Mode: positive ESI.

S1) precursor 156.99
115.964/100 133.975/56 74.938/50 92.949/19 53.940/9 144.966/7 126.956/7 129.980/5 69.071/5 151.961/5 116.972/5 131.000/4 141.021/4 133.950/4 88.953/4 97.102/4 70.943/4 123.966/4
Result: Reads as inorganic or metal-containing ion. Confidence 0.80. RT = 247 s

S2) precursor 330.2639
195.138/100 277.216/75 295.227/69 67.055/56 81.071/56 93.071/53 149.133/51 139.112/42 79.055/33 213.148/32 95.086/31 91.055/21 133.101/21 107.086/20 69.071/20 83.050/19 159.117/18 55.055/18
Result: Small ions: 139.112 C9H15O+, 107.086 C8H11+, 95.086 C7H11+, 93.071 C7H9+, 91.055 C7H7+, 83.050 C5H7O+, 81.071 C6H9+. No formula scored well. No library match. RT = 249 s

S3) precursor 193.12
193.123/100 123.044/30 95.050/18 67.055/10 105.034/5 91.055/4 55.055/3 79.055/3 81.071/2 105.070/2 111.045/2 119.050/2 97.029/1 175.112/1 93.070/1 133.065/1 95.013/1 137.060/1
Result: No formula scored well. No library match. RT = 249 s

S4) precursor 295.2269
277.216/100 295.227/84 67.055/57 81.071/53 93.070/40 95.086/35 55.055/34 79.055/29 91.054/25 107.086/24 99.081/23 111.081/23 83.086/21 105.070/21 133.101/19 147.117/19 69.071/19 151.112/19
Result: Small ions: 151.112 C10H15O+, 147.117 C11H15+, 133.101 C10H13+, 111.081 C7H11O+, 107.086 C8H11+, 105.070 C8H9+, 99.081 C6H11O+, 95.086 C7H11+, 93.070 C7H9+, 91.054 C7H7+. No formula scored well. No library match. RT = 250 s

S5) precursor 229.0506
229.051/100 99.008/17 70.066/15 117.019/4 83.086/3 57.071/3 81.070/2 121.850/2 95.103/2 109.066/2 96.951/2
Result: No formula scored well. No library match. RT = 254 s

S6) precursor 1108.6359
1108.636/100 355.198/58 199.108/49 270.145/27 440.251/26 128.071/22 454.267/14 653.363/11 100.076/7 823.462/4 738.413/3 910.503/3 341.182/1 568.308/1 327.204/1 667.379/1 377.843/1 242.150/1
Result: Small ions: 128.071 C6H10NO2+, 100.076 C5H10NO+. No formula scored well. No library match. RT = 260 s

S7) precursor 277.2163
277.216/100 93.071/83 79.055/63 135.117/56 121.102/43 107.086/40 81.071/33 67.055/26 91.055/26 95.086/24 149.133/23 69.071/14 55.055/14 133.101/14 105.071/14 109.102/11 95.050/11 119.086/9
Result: Small ions: 149.133 C11H17+, 135.117 C10H15+, 133.101 C10H13+, 121.102 C9H13+, 119.086 C9H11+, 109.102 C8H13+, 107.086 C8H11+, 105.071 C8H9+, 95.086 C7H11+, 95.050 C6H7O+, 93.071 C7H9+, 91.055 C7H7+. No formula scored well. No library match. RT = 260 s

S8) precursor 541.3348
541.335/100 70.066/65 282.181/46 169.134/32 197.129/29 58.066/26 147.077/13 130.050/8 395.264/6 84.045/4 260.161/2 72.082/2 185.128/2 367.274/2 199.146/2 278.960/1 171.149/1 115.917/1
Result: Small ions: 169.134 C9H17N2O+, 147.077 C5H11N2O3+, 130.050 C5H8NO3+. No formula scored well. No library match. RT = 261 s

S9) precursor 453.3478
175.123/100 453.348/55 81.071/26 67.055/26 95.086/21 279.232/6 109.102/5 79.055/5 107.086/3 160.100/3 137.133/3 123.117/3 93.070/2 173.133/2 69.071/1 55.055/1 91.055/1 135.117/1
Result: Small ions: 109.102 C8H13+, 95.086 C7H11+, 81.071 C6H9+. No formula scored well. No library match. RT = 264 s

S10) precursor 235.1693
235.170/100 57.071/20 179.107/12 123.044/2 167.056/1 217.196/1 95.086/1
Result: Small ions: 123.044 C7H7O2+. No formula scored well. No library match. RT = 266 s

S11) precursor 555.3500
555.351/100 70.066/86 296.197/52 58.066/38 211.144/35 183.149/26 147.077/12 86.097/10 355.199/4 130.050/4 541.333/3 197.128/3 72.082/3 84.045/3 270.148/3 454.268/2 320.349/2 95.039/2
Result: Small ions: 147.077 C5H11N2O3+, 130.050 C5H8NO3+. No formula scored well. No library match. RT = 266 s

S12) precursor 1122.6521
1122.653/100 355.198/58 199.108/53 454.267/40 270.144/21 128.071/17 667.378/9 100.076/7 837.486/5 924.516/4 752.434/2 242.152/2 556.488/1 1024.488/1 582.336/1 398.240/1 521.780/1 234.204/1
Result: Small ions: 128.071 C6H10NO2+, 100.076 C5H10NO+. No formula scored well. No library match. RT = 267 s

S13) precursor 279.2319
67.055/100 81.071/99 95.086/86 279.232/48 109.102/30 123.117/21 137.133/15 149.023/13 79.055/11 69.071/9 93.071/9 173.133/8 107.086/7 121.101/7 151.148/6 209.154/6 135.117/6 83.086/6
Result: Small ions: 151.148 C11H19+, 137.133 C10H17+, 135.117 C10H15+, 123.117 C9H15+, 121.101 C9H13+, 109.102 C8H13+, 107.086 C8H11+, 95.086 C7H11+, 93.071 C7H9+, 83.086 C6H11+. No formula scored well. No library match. RT = 272 s

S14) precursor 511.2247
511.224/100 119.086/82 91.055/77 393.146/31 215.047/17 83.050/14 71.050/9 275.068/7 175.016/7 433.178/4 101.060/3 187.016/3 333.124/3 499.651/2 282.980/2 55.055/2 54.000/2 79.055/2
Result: Small ions: 119.086 C9H11+, 91.055 C7H7+, 71.050 C4H7O+. No formula scored well. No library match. RT = 273 s

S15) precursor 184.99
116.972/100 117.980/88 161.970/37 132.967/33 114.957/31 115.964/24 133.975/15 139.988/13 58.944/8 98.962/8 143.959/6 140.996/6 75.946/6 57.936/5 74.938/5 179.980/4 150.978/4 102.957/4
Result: Reads as inorganic or metal-containing ion. Confidence 0.80. RT = 273 s

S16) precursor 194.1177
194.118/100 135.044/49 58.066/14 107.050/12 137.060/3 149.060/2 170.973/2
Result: Small ions: 107.050 C7H7O+. No formula scored well. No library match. RT = 277 s

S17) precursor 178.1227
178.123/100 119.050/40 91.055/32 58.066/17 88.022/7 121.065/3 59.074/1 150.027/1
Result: Small ions: 121.065 C8H9O+, 91.055 C7H7+. No formula scored well. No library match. RT = 277 s

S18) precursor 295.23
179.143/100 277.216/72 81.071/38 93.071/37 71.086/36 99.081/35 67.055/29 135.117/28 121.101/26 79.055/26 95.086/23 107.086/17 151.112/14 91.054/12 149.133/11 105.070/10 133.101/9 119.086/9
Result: Small ions: 95.086 C7H11+, 93.071 C7H9+, 91.054 C7H7+, 79.055 C6H7+. No formula scored well. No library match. RT = 277 s

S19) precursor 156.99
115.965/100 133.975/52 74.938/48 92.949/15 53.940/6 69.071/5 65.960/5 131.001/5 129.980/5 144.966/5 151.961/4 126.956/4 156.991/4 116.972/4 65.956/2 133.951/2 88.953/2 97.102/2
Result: Reads as inorganic or metal-containing ion. Confidence 0.80. RT = 279 s

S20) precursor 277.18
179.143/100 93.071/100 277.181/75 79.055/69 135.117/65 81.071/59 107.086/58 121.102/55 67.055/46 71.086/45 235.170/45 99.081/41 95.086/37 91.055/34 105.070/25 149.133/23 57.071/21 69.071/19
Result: Small ions: 149.133 C11H17+, 135.117 C10H15+, 121.102 C9H13+, 107.086 C8H11+, 105.070 C8H9+, 99.081 C6H11O+, 95.086 C7H11+, 93.071 C7H9+, 91.055 C7H7+. No formula scored well. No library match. RT = 280 s

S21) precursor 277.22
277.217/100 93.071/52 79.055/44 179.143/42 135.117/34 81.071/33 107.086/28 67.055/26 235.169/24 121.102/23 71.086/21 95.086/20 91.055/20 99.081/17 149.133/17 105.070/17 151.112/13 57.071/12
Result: No formula scored well. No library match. RT = 284 s

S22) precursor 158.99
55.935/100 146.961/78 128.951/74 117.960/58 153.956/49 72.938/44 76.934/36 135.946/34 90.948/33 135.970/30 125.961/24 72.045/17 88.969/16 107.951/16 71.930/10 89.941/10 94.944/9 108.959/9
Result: Reads as inorganic or metal-containing ion. Confidence 0.80. RT = 295 s

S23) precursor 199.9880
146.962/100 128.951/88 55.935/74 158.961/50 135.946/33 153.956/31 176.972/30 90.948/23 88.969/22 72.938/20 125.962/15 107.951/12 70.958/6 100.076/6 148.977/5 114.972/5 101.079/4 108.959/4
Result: Reads as inorganic or metal-containing ion. Confidence 0.80. RT = 296 s

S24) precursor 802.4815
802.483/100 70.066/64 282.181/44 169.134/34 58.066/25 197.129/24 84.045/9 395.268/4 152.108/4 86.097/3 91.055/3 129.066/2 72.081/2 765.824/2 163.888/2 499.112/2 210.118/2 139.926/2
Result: Small ions: 169.134 C9H17N2O+, 152.108 C9H14NO+. No formula scored well. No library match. RT = 296 s

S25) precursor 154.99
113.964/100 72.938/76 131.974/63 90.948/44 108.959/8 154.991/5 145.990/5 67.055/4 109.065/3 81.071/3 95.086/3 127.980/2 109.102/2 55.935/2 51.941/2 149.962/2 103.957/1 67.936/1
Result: Reads as inorganic or metal-containing ion. Confidence 0.80. RT = 300 s

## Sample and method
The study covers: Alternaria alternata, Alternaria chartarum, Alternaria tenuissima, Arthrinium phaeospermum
MS platform: Q Exactive Plus
Preparation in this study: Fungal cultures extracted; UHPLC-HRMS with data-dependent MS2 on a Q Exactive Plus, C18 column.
Study design: Untargeted metabolomics of environmental fungal strains isolated from the region, grown in culture. Culture medium blanks are included alongside the strains for comparison.
Sample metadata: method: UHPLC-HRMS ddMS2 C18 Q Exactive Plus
Project: environmental fungi dataset 01
Tags: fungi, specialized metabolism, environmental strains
